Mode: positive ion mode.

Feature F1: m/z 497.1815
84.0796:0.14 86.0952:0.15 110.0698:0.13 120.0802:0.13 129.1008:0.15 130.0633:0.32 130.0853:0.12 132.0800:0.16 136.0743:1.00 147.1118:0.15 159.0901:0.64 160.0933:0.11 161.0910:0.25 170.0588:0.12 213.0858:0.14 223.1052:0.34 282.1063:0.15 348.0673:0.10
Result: Low-mass fragments fit 159.0901 C10H11N2+, 132.0800 C9H10N+, 110.0698 C5H8N3+, 86.0952 C5H12N+, 84.0796 C5H10N+. Retention 189 s.

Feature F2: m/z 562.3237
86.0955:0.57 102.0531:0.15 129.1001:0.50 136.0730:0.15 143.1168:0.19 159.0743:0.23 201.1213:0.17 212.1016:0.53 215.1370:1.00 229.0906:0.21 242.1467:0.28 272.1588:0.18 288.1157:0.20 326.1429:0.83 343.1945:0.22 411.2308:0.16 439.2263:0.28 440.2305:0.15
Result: Low-mass fragments fit 102.0531 C4H8NO2+, 86.0955 C5H12N+. Retention 192 s.

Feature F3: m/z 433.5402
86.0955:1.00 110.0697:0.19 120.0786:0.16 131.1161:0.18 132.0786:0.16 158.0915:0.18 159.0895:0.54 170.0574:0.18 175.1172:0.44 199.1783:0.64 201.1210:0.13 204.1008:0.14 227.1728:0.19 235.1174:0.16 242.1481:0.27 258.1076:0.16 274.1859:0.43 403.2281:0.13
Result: Low-mass fragments fit 86.0955 C5H12N+. Retention 193 s.

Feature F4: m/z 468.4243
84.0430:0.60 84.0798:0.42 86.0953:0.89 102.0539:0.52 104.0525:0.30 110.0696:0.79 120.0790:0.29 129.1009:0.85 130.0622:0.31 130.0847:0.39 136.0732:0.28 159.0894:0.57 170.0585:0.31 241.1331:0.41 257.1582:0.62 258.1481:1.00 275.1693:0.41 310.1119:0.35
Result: Low-mass fragments fit 102.0539 C4H8NO2+, 86.0953 C5H12N+, 84.0798 C5H10N+. Retention 194 s.

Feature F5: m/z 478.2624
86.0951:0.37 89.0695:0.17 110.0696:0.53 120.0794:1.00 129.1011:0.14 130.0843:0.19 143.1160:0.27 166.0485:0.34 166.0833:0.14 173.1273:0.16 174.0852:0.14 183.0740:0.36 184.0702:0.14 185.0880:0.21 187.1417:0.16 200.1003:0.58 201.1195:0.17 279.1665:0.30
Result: Low-mass fragments fit 174.0852 C6H12N3O3+, 89.0695 C3H9N2O+, 86.0951 C5H12N+. Retention 195 s.

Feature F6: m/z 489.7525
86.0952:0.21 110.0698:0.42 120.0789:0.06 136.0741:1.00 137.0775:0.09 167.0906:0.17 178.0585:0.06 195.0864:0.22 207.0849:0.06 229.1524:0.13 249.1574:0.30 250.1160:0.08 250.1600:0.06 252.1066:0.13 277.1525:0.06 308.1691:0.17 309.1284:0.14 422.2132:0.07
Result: Low-mass fragments fit 110.0698 C5H8N3+, 86.0952 C5H12N+. Retention 196 s.

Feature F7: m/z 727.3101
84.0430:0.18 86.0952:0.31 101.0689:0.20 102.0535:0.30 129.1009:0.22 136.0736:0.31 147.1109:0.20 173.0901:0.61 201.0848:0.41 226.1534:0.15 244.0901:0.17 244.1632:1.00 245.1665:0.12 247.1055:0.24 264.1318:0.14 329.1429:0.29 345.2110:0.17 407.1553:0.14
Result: Low-mass fragments fit 147.1109 C6H15N2O2+, 102.0535 C4H8NO2+, 86.0952 C5H12N+. Retention 197 s.

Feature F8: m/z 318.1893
84.0798:0.29 [C5H10N+] 86.0954:0.47 [C5H12N+] 88.0387:0.06 [C3H6NO2+] 100.0380:0.07 [C4H6NO2+] 113.1062:0.06 120.0792:1.00 121.0824:0.11 129.1006:0.29 130.0845:0.51 [C6H12NO2+] 141.1004:0.22 147.1108:0.43 156.0997:0.24 [C8H14NO2+] 183.1102:0.07 184.0945:0.08 [C9H14NO3+] 201.1210:0.57 202.1240:0.05 233.1624:0.12 294.1775:0.20
Result: Ion formula probably C15H28NO6+. This spectrum alone may not be enough to confirm it. Estimated probability 0.56. Retention 199 s.

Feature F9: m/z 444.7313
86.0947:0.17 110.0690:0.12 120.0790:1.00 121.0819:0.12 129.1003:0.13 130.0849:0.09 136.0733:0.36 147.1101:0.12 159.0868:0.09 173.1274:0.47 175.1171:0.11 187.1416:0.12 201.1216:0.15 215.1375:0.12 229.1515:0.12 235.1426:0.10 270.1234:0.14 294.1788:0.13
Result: Low-mass fragments fit 86.0947 C5H12N+. Retention 201 s.

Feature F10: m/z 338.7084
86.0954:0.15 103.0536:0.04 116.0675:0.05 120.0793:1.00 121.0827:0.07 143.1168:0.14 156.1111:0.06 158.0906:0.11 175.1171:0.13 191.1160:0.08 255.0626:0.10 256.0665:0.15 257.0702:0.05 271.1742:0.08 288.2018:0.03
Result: Low-mass fragments fit 86.0954 C5H12N+. Retention 203 s.

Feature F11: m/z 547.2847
86.0951:0.44 [C5H12N+] 110.0689:0.18 120.0791:0.88 129.1014:0.17 [C6H13N2O+] 134.0793:0.31 [C5H12NO3+] 136.0742:0.48 [C8H10NO+] 157.1317:0.30 [C8H17N2O+] 173.0900:0.55 [C7H13N2O3+] 185.1270:0.23 [C9H17N2O2+] 216.0960:0.24 [C8H14N3O4+] 219.1101:0.14 [C12H15N2O2+] 219.1479:1.00 [C13H19N2O+] 247.1411:0.71 [C14H19N2O2+] 249.1585:0.18 [C14H21N2O2+] 257.1576:0.14 [C11H21N4O3+] 258.1421:0.15 [C11H20N3O4+] 286.1732:0.36 [C13H24N3O4+] 379.1631:0.15
Result: Ion formula probably C26H39N6O7+. This spectrum alone may not be enough to confirm it. Estimated probability 0.66. Retention 204 s.

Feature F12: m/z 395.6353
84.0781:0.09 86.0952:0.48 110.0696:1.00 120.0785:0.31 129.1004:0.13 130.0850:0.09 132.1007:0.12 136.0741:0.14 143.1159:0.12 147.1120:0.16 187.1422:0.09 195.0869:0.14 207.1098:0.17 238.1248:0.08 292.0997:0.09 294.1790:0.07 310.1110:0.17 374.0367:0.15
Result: Low-mass fragments fit 86.0952 C5H12N+. Retention 205 s.

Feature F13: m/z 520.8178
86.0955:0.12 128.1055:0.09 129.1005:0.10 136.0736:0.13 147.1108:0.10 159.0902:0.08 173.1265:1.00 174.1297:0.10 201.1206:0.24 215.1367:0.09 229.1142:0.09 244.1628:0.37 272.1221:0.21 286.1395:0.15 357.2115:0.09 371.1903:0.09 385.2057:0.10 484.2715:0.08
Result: Low-mass fragments fit 159.0902 C10H11N2+, 147.1108 C6H15N2O2+, 86.0955 C5H12N+. Retention 208 s.

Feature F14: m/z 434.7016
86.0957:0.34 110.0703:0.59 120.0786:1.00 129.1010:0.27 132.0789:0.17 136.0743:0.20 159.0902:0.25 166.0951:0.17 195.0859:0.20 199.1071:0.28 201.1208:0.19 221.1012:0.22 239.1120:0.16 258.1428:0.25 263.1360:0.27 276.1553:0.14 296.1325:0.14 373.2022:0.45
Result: Low-mass fragments fit 159.0902 C10H11N2+, 86.0957 C5H12N+. Retention 209 s.

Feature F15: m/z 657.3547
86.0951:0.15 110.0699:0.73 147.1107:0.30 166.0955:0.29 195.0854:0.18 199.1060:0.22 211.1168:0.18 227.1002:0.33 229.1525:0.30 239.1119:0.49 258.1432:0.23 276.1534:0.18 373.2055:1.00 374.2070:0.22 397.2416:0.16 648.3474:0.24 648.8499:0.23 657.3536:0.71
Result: Low-mass fragments fit 147.1107 C6H15N2O2+, 110.0699 C5H8N3+, 86.0951 C5H12N+. Retention 209 s.

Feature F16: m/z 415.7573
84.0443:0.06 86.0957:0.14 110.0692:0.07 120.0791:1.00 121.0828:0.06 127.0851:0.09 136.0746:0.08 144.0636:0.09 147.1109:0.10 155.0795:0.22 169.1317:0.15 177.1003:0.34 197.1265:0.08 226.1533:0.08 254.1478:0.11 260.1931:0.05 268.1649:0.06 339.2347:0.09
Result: Low-mass fragments fit 147.1109 C6H15N2O2+, 86.0957 C5H12N+, 84.0443 C4H6NO+. Retention 209 s.

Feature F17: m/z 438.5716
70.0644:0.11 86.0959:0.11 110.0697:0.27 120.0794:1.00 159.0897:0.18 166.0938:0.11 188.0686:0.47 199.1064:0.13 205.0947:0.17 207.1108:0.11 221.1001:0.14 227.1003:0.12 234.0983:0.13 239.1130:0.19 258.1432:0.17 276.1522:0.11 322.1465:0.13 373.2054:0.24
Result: Low-mass fragments fit 86.0959 C5H12N+, 70.0644 C4H8N+. Retention 210 s.

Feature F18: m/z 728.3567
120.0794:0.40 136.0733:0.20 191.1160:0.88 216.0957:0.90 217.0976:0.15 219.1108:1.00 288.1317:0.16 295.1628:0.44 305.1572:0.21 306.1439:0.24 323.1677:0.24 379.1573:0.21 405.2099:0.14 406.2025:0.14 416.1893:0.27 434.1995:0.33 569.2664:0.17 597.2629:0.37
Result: Not annotated. Retention 210 s.

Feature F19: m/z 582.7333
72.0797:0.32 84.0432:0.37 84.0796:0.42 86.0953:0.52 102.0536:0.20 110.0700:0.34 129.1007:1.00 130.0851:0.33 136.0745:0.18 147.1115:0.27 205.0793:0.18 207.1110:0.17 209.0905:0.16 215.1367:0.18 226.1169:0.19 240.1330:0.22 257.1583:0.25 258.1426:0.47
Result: Low-mass fragments fit 147.1115 C6H15N2O2+, 110.0700 C5H8N3+, 102.0536 C4H8NO2+, 86.0953 C5H12N+, 84.0796 C5H10N+, 84.0432 C4H6NO+, 72.0797 C4H10N+. Retention 211 s.

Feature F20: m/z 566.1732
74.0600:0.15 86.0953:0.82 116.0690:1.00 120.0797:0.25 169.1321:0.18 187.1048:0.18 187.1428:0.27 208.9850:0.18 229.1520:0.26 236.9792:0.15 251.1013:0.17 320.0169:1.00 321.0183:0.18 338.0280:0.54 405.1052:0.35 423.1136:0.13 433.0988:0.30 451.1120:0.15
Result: Low-mass fragments fit 116.0690 C5H10NO2+, 86.0953 C5H12N+, 74.0600 C3H8NO+. Retention 211 s.

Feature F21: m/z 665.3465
86.0950:0.23 [C5H12N+] 102.0536:0.30 [C4H8NO2+] 136.0734:0.28 [C6H8N4+•] 215.1370:0.22 [C10H19N2O3+] 245.1839:0.23 [C12H25N2O3+] 246.1213:0.50 [C13H16N3O2+] 247.1062:1.00 [C13H15N2O3+] 263.1361:0.26 [C14H19N2O3+] 264.1322:0.79 [C13H18N3O3+] 274.1165:0.35 [C14H16N3O3+] 275.1011:0.52 292.1263:0.56 [C14H18N3O4+] 403.1575:0.50 404.1427:0.53 [C19H22N3O7+] 421.1683:0.83 [C19H25N4O7+] 422.1713:0.20 516.2409:0.19 [C25H34N5O7+] 647.3348:0.33 [C31H47N6O9+]
Result: Ion formula probably C31H49N6O10+. Estimated probability 0.52. Retention 211 s.

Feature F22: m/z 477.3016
86.0950:0.87 [C5H12N+] 120.0789:0.59 129.0994:0.29 147.1137:0.24 155.0797:0.51 [C7H11N2O2+] 159.0898:0.14 [C10H11N2+] 173.1254:0.15 199.1788:1.00 [C11H23N2O+] 200.1812:0.16 201.1203:0.15 [C7H18N2NaO3+] 218.1470:0.13 [C9H20N3O3+] 227.1747:0.58 284.1222:0.87 [C12H18N3O5+] 285.1272:0.21 300.1499:0.14 [C11H23N3NaO5+] 331.2284:0.17 [C13H32N4NaO4+] 369.2091:0.15 397.2076:0.15
Result: C23H42N4NaO5+; most likely C23H42N4O5 as [M+Na]+. No structure assigned. This ion alone may not settle the call. Estimated probability 0.78. Retention 213 s.

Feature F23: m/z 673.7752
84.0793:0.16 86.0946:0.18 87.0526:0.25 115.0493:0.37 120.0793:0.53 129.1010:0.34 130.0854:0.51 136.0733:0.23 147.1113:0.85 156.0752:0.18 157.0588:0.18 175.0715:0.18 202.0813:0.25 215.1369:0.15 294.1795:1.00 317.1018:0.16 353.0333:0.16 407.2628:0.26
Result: Low-mass fragments fit 147.1113 C6H15N2O2+, 84.0793 C5H10N+. Retention 214 s.

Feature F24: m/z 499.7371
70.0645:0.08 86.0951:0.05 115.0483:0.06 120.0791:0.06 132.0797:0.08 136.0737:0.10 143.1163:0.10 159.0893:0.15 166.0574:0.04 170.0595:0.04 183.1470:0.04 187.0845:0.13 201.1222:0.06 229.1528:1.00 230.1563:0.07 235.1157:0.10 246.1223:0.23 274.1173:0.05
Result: Low-mass fragments fit 132.0797 C9H10N+, 115.0483 C4H7N2O2+, 70.0645 C4H8N+. Retention 215 s.

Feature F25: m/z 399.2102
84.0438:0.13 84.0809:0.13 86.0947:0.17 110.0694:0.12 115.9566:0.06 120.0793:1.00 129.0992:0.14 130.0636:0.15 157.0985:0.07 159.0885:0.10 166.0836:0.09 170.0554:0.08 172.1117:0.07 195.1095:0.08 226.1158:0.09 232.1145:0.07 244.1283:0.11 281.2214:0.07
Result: Low-mass fragments fit 172.1117 C12H14N+, 130.0636 C9H8N+, 86.0947 C5H12N+, 84.0809 C5H10N+, 84.0438 C4H6NO+. Retention 218 s.

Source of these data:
Sample origin: Mus musculus
Mass spectrometer: maXis
Method: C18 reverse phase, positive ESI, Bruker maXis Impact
Sex: female
Treatment: Salmonella infection
Health: unhealthy (Salmonella infected)
Material: feces
Extract: 50% methanol
Time: day 15
Title: SEED - Mouse Fecal Samples
Keywords: mouse, fecal, CMI, SEED
Accession: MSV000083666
